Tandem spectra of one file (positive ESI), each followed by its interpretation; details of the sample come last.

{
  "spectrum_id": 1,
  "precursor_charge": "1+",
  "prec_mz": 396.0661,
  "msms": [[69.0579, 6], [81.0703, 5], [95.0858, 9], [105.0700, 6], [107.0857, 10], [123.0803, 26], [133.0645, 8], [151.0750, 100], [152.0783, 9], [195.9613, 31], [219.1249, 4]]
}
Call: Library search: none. No formula scored well. Low-mass fragments fit 123.0803 C8H11O+, 107.0857 C8H11+, 105.0700 C8H9+, 95.0858 C7H11+. Elutes at 39.3 min.

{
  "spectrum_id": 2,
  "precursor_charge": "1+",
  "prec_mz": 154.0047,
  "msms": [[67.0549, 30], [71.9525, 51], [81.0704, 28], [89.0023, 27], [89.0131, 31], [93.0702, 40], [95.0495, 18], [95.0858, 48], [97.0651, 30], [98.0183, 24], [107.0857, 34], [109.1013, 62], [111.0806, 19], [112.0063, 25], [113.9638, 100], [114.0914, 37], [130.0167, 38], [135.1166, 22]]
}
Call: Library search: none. No formula scored well. Elutes at 39.3 min.

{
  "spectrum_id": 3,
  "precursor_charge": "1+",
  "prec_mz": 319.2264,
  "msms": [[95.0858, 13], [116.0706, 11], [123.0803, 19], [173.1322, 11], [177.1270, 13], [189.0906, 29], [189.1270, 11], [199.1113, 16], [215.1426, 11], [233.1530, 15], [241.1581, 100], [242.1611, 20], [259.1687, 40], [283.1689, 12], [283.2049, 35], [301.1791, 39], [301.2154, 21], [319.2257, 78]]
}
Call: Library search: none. No formula scored well. Low-mass fragments fit 173.1322 C13H17+, 123.0803 C8H11O+, 116.0706 C5H10NO2+, 95.0858 C7H11+. Elutes at 39.3 min.

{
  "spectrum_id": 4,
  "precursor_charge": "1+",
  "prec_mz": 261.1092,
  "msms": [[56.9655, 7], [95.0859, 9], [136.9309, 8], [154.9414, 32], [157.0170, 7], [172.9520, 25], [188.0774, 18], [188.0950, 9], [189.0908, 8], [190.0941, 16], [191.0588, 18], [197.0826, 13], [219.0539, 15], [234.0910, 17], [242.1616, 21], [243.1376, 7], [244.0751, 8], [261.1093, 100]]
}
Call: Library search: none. No formula scored well. Elutes at 39.2 min.

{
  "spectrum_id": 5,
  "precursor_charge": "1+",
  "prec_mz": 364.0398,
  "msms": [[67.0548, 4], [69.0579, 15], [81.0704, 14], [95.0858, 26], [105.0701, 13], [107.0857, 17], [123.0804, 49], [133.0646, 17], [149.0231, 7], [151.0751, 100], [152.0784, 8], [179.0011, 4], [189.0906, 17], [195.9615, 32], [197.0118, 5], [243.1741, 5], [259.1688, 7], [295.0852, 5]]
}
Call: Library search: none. No formula scored well. Low-mass fragments fit 151.0751 C9H11O2+, 123.0804 C8H11O+, 107.0857 C8H11+, 105.0701 C8H9+, 95.0858 C7H11+. Elutes at 39.3 min.

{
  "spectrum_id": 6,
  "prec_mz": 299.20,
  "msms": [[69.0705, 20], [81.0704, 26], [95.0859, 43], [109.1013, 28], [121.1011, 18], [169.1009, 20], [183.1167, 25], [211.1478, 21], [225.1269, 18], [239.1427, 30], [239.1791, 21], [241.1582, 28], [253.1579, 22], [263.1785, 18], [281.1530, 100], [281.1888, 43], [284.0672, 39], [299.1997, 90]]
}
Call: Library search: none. No formula scored well. Low-mass fragments fit 169.1009 C13H13+, 109.1013 C8H13+, 95.0859 C7H11+. Elutes at 39.3 min.

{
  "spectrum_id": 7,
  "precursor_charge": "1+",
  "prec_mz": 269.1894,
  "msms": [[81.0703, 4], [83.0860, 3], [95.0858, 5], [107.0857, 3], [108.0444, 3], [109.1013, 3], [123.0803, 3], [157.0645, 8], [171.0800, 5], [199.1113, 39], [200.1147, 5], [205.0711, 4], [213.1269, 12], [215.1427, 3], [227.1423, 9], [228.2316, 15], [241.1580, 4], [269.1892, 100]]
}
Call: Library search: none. No formula scored well. Low-mass fragments fit 123.0803 C8H11O+, 109.1013 C8H13+, 107.0857 C8H11+, 95.0858 C7H11+. Elutes at 39.3 min.

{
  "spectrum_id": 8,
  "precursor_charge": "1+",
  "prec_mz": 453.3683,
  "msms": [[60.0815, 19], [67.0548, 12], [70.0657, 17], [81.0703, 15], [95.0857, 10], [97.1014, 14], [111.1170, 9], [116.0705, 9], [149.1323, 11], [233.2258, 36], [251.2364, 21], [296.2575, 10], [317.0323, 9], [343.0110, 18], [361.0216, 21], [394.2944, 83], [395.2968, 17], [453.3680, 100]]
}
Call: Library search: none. No formula scored well. Low-mass fragments fit 149.1323 C11H17+, 116.0705 C5H10NO2+, 111.1170 C8H15+, 97.1014 C7H13+, 95.0857 C7H11+. Elutes at 39.3 min.

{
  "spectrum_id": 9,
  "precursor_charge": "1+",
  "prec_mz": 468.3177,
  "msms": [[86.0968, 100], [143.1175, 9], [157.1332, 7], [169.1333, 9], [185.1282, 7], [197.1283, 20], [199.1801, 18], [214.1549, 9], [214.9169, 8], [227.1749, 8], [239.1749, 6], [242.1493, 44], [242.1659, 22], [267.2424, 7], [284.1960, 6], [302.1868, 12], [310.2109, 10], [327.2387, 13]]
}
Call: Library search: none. No formula scored well. Low-mass fragments fit 169.1333 C9H17N2O+, 157.1332 C8H17N2O+, 143.1175 C7H15N2O+. Elutes at 39.3 min.

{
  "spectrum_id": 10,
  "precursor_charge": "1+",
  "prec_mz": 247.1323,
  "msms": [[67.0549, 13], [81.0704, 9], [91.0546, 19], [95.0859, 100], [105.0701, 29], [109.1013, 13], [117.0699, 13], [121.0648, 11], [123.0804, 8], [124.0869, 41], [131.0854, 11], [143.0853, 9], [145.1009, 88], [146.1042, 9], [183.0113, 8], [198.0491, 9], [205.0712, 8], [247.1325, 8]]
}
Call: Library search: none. No formula scored well. Low-mass fragments fit 145.1009 C11H13+, 143.0853 C11H11+, 131.0854 C10H11+, 124.0869 C6H10N3+, 123.0804 C8H11O+, 121.0648 C8H9O+, 117.0699 C9H9+, 109.1013 C8H13+, 105.0701 C8H9+, 95.0859 C7H11+. Elutes at 39.3 min.

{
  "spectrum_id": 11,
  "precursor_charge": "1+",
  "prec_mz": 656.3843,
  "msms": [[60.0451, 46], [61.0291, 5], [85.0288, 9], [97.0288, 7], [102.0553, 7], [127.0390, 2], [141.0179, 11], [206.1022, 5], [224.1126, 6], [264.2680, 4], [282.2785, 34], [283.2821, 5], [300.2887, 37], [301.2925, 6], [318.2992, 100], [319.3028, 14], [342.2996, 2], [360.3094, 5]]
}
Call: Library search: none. No formula scored well. Low-mass fragments fit 141.0179 C6H5O4+, 102.0553 C4H8NO2+, 85.0288 C4H5O2+. Elutes at 39.2 min.

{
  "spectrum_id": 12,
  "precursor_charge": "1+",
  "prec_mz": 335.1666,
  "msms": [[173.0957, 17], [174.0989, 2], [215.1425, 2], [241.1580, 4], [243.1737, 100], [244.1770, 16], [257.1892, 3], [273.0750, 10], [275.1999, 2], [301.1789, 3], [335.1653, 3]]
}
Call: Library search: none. No formula scored well. Elutes at 39.3 min.

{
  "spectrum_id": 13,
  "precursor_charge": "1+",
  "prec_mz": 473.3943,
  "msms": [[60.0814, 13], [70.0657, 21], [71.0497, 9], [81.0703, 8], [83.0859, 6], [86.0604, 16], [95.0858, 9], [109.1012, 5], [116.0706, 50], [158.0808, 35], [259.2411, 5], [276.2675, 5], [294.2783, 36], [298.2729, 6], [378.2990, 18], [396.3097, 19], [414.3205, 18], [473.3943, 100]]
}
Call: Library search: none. No formula scored well. Low-mass fragments fit 158.0808 C7H12NO3+, 116.0706 C5H10NO2+, 109.1012 C8H13+, 95.0858 C7H11+, 86.0604 C4H8NO+. Elutes at 39.3 min.

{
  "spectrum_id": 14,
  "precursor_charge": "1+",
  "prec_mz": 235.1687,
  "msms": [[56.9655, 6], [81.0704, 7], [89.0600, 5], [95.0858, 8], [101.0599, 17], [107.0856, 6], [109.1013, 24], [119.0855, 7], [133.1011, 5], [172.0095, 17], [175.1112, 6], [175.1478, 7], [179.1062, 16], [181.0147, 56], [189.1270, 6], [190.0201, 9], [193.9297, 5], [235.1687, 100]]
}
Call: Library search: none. No formula scored well. Low-mass fragments fit 133.1011 C10H13+, 119.0855 C9H11+, 109.1013 C8H13+, 107.0856 C8H11+, 101.0599 C5H9O2+, 95.0858 C7H11+, 89.0600 C4H9O2+. Elutes at 39.3 min.

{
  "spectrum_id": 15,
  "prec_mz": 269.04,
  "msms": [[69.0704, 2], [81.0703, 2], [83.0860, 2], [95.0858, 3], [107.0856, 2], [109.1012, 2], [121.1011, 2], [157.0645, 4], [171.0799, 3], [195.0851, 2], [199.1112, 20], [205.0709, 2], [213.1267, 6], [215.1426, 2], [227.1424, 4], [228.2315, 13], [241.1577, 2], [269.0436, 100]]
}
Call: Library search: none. No formula scored well. Elutes at 39.3 min.

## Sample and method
Organism: Aspergillus wentii
MS platform: Q Exactive
Title: FAC-MS A terreus
